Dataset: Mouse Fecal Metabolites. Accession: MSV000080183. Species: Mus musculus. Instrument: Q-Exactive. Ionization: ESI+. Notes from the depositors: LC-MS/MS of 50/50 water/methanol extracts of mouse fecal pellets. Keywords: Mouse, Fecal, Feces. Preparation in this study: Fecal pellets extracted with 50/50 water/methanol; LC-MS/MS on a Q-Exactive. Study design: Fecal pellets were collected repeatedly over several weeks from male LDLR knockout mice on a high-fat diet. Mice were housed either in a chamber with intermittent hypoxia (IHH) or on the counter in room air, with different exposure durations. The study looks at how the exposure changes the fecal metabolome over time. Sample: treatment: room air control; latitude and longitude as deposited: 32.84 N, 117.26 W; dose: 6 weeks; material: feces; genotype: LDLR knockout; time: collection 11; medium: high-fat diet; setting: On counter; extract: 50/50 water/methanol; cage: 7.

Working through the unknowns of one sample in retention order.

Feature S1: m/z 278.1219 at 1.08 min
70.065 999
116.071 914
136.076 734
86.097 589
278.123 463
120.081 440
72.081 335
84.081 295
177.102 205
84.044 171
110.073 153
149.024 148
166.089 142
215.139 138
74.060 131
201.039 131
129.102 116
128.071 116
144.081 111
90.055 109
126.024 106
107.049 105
Ion formula probably C11H20NO7+. This scan alone may not settle the call.
Peaks: 278.123 precursor; 201.039 C8H9O6+; 149.024 C8H5O3+; 144.081 C10H10N+; 136.076 C8H10NO+; 128.071 C6H10NO2+; 120.081 C8H10N+; 116.071 C5H10NO2+; 107.049 C7H7O+; 90.055 C3H8NO2+; 86.097 C5H12N+; 84.081 C5H10N+; 84.044 C4H6NO+; 74.060 C3H8NO+; 72.081 C4H10N+; 70.065 C4H8N+

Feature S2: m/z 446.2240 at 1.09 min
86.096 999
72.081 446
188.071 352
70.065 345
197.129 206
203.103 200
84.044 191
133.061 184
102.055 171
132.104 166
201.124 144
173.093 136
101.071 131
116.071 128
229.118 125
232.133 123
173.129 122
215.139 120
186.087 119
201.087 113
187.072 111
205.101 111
Likely formula C18H31N5O8 ([M+H]+, ion C18H32N5O8+). This scan alone may not settle the call.
Peaks: 232.133 C14H18NO2+; 229.118 C10H17N2O4+; 215.139 C10H19N2O3+; 203.103 C8H15N2O4+; 201.124 C9H17N2O3+; 201.087 C8H13N2O4+; 197.129 C10H17N2O2+; 188.071 C11H10NO2+; 187.072 C7H11N2O4+; 186.087 C7H12N3O3+; 173.129 C8H17N2O2+; 173.093 C7H13N2O3+; 133.061 C4H9N2O3+; 116.071 C5H10NO2+; 102.055 C4H8NO2+; 101.071 C4H9N2O+; 86.096 C5H12N+; 84.044 C4H6NO+; 72.081 C4H10N+; 70.065 C4H8N+

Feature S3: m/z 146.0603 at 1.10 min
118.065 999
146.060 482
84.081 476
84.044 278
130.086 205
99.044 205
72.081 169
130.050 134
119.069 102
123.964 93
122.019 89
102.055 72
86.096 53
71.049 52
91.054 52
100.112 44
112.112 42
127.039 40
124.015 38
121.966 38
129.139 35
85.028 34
The ion is C9H8NO+.
